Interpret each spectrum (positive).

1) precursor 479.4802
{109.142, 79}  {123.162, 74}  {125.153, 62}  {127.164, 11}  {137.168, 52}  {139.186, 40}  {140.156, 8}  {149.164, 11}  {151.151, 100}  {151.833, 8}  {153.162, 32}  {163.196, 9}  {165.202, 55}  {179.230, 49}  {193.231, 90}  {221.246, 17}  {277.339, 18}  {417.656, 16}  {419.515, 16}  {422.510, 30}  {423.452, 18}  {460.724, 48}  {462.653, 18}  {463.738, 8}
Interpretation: Tentative composition C32H63O2+. A better scan would help confirm this. Much of the strong signal is not assigned to this ion. RT 49.2 min.

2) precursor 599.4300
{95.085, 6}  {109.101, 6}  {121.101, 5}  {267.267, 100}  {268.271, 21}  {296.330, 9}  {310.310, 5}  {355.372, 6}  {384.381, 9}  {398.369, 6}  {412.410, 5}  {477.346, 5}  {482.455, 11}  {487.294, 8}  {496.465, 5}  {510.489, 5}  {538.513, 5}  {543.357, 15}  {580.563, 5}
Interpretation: Low-mass fragments fit 109.101 C8H13+, 95.085 C7H11+. No confident formula. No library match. RT 49.3 min.

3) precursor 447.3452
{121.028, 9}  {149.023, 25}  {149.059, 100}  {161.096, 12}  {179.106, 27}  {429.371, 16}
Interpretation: Tentative composition C28H47O4+. RT 49.3 min.
Fragment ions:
- 179.106: C11H15O2+
- 161.096: C11H13O+
- 149.059: C9H9O2+
- 149.023: C8H5O3+
- 121.028: C7H5O2+

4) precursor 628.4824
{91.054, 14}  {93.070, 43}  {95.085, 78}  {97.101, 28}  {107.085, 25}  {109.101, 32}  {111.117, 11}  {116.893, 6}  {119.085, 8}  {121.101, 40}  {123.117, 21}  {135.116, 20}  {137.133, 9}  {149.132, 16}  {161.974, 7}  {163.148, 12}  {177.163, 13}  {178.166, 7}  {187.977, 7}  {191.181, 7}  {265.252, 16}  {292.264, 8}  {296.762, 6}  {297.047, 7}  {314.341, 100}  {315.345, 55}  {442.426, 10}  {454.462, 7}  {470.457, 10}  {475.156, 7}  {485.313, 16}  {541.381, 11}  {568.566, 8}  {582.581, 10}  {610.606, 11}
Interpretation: Low-mass fragments fit 163.148 C12H19+, 149.132 C11H17+, 137.133 C10H17+, 135.116 C10H15+, 123.117 C9H15+, 121.101 C9H13+, 119.085 C9H11+, 111.117 C8H15+, 109.101 C8H13+, 107.085 C8H11+, 97.101 C7H13+, 95.085 C7H11+, 93.070 C7H9+, 91.054 C7H7+. No confident formula. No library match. RT 49.4 min.

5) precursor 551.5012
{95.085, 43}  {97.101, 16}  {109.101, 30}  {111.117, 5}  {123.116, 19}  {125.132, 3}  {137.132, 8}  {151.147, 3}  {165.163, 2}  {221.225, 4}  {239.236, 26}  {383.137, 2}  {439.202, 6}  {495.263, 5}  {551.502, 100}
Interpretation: The ion is C35H67O4+. Likely class: Glycerolipids. RT 49.5 min.
Fragment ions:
- 551.502: C35H67O4+ (precursor)
- 239.236: C16H31O+
- 221.225: C16H29+
- 165.163: C12H21+
- 151.147: C11H19+
- 137.132: C10H17+
- 125.132: C9H17+
- 123.116: C9H15+
- 111.117: C8H15+
- 109.101: C8H13+
- 97.101: C7H13+
- 95.085: C7H11+

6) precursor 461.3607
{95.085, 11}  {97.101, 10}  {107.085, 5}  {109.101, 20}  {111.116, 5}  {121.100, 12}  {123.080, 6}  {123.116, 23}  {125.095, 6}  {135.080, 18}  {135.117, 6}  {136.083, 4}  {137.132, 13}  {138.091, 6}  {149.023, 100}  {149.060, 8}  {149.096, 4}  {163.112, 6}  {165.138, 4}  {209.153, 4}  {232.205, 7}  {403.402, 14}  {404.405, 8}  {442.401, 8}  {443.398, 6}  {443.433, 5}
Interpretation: Tentative composition C29H49O4+. RT 49.6 min.
Chance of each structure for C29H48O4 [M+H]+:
- 0.07 1-O-decyl 2-O-undecyl benzene-1,2-dicarboxylate, CCCCCCCCCCCOC(=O)c1ccccc1C(=O)OCCCCCCCCCC
- 0.03 bis(1,2-diethyl-4-prop-2-enylcyclohexyl) propanedioate, C=CCC1CCC(CC)(OC(=O)CC(=O)OC2(CC)CCC(CC=C)CC2CC)C(CC)C1
- 0.90 something else
Fragment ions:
- 209.153: C13H21O2+
- 163.112: C11H15O+
- 149.096: C10H13O+
- 149.060: C9H9O2+
- 149.023: C8H5O3+
- 137.132: C10H17+
- 135.117: C10H15+
- 135.080: C9H11O+
- 125.095: C8H13O+
- 123.116: C9H15+
- 123.080: C8H11O+
- 121.100: C9H13+
- 111.116: C8H15+
- 109.101: C8H13+
- 107.085: C8H11+
- 97.101: C7H13+
- 95.085: C7H11+

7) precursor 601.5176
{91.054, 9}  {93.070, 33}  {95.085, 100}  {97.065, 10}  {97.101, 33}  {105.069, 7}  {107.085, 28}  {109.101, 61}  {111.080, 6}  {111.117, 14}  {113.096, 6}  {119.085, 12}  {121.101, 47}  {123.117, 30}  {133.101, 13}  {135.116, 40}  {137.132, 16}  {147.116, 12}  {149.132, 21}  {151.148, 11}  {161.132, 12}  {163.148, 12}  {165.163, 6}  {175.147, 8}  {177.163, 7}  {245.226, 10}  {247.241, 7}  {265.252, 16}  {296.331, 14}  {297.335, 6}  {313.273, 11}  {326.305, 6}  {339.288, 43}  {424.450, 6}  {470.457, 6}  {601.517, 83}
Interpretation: Likely formula C39H70O5 ([M+H-H2O]+, ion C39H69O4+). RT 49.6 min.
Fragment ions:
- 601.517: C39H69O4+ (precursor)
- 339.288: C21H39O3+
- 313.273: C19H37O3+
- 265.252: C18H33O+
- 247.241: C18H31+
- 245.226: C18H29+
- 177.163: C13H21+
- 175.147: C13H19+
- 165.163: C12H21+
- 163.148: C12H19+
- 161.132: C12H17+
- 151.148: C11H19+
- 149.132: C11H17+
- 147.116: C11H15+
- 137.132: C10H17+
- 135.116: C10H15+
- 133.101: C10H13+
- 123.117: C9H15+
- 121.101: C9H13+
- 119.085: C9H11+
- 113.096: C7H13O+
- 111.117: C8H15+
- 111.080: C7H11O+
- 109.101: C8H13+
- 107.085: C8H11+
- 105.069: C8H9+
- 97.101: C7H13+
- 97.065: C6H9O+
- 95.085: C7H11+
- 93.070: C7H9+
- 91.054: C7H7+

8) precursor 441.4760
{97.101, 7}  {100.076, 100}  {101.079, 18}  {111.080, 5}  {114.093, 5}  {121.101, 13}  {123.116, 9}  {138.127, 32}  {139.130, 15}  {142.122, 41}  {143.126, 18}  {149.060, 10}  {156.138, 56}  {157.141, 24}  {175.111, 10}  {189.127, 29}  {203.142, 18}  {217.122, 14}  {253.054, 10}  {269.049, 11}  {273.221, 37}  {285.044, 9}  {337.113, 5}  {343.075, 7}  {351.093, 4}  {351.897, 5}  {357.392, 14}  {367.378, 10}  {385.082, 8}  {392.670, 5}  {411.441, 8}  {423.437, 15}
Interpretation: Low-mass fragments fit 138.127 C9H16N+, 121.101 C9H13+, 97.101 C7H13+. Ranked ion formulas (unconfirmed): C28H61N2O+, score 0.16. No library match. RT 49.4 min.

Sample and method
Sample origin: Homo sapiens
Mass spectrometer: LTQ Orbitrap Velos
Study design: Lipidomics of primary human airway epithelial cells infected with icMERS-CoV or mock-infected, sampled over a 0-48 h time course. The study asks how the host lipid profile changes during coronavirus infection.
Sample metadata: method: lipidomics LC-MS/MS positive mode, HSS T3 column, LTQ Orbitrap Velos; material: primary human airway epithelial cells; treatment: icMERS-CoV infection; time: 24 h
Project: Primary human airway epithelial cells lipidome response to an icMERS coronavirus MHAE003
